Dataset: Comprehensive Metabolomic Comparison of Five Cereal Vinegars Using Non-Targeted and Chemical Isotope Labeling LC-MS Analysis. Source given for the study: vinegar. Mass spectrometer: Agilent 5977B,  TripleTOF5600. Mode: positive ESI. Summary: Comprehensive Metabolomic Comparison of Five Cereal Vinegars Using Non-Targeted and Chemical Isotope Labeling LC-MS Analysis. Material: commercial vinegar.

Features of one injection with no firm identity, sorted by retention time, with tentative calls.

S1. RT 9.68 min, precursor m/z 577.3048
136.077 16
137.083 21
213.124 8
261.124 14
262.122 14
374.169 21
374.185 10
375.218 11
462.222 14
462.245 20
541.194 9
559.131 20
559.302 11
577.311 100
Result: Small ions: 136.077 C8H10NO+.

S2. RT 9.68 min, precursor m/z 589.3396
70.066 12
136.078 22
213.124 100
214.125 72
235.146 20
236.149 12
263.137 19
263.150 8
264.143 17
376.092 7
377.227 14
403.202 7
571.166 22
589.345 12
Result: Ion C30H46N5O7+, likely [M+H]+ of C30H45N5O7; structure open. The selected precursor is its M+1 isotope peak. Confidence 0.82.

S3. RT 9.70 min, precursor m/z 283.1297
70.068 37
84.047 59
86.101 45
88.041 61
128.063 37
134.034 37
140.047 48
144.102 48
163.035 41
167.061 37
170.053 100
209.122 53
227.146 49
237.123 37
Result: Unassigned.

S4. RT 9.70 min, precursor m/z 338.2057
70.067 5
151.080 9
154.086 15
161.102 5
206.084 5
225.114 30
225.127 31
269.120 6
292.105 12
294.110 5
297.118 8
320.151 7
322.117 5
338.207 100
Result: Composition C15H29N3NaO4+; not identified further. This ion alone may not settle the call.

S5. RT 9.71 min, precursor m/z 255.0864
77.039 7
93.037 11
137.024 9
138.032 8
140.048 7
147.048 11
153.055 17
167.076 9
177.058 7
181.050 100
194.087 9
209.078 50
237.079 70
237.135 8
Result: Ion C12H15O6+, likely [M+H]+ of C12H14O6; structure open.

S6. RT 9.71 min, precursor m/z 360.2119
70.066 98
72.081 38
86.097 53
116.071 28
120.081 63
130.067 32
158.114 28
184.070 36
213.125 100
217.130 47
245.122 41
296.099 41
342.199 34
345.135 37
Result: Small ions: 120.081 C8H10N+, 116.071 C5H10NO2+, 86.097 C5H12N+, 72.081 C4H10N+, 70.066 C4H8N+. Candidate ion formulas, none certain: C16H30N3O6+ (60% of fragment height).

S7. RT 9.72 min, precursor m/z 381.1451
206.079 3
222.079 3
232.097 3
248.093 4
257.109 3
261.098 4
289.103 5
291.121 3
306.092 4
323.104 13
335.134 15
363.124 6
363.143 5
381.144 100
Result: Best ion formula, uncertain: C21H21N2O5+. This scan alone may not settle the call.

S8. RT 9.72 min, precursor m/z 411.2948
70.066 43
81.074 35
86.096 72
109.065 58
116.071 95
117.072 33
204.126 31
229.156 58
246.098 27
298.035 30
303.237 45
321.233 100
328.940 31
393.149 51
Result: Small ions: 116.071 C5H10NO2+, 86.096 C5H12N+, 70.066 C4H8N+.

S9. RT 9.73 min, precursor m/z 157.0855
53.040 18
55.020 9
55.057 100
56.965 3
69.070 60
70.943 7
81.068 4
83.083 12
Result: Best ion formula, uncertain: C8H13O3+. This spectrum alone may not be enough to confirm it. Much of the strong signal is not assigned to this ion.

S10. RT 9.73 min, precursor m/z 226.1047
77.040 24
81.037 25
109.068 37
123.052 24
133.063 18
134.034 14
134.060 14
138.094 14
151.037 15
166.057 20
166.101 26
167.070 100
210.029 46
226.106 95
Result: Best ion formula, uncertain: C9H17NNaO4+. This ion alone may not settle the call. Confidence 0.77.
Peak assignments: 226.106 C9H17NNaO4+ precursor | 167.070 C9H11O3+ (loss of H6NNaO) | 151.037 C6H8NaO3+ (loss of C3H9NO) | 134.060 C8H8NO+ (loss of CH9NaO3) | 133.063 C7H10NaO+ (loss of C2H7NO3) | 77.040 C6H5+

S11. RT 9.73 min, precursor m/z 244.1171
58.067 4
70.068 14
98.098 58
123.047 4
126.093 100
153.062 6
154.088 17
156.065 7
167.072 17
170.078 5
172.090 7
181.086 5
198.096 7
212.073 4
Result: Best ion formula, uncertain: C11H18NO5+. This ion alone may not settle the call. Confidence 0.52.
Peak assignments: 181.086 C10H13O3+ (loss of CH5NO2) | 156.065 C7H10NO3+ (loss of C4H8O2) | 154.088 C8H12NO2+ (loss of C3H6O3)

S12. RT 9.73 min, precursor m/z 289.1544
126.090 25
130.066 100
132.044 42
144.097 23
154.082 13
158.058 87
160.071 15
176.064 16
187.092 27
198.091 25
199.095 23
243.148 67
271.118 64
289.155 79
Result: Ion C16H21N2O3+, likely [M+H]+ of C16H20N2O3; structure open.

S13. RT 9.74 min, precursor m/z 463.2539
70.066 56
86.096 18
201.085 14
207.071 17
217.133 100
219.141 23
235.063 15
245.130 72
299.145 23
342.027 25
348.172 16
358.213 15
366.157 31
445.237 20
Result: Best ion formula, uncertain: C23H35N4O6+. Confidence 0.59.
Peak assignments: 366.157 C21H22N2O4+• | 358.213 C20H28N3O3+ | 348.172 C21H22N3O2+ | 245.130 C14H17N2O2+ | 235.063 C13H7N4O+ | 217.133 C13H17N2O+ | 207.071 C5H11N4O5+ | 86.096 C5H12N+ | 70.066 C4H8N+
Structure candidates for C23H34N4O6 [M+H]+, most likely first: CCC(C)C(NC(=O)C1CCCN1C(=O)C(N)Cc1ccccc1)C(=O)NC(CO)C(=O)O 0.13 | CCC(C)C(NC(=O)C(Cc1ccccc1)NC(=O)C1CCCN1)C(=O)NC(CO)C(=O)O (in silico) 0.03 | not listed 0.84

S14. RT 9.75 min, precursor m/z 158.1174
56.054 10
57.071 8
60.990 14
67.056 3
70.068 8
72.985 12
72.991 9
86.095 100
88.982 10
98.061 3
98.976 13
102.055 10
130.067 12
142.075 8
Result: Composition C8H16NO2+; not identified further. This scan alone may not settle the call.

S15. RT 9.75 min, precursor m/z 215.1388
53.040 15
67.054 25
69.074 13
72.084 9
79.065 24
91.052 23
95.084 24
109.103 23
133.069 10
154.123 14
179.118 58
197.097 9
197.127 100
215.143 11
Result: Composition C10H19N2O3+; not identified further. This scan alone may not settle the call.
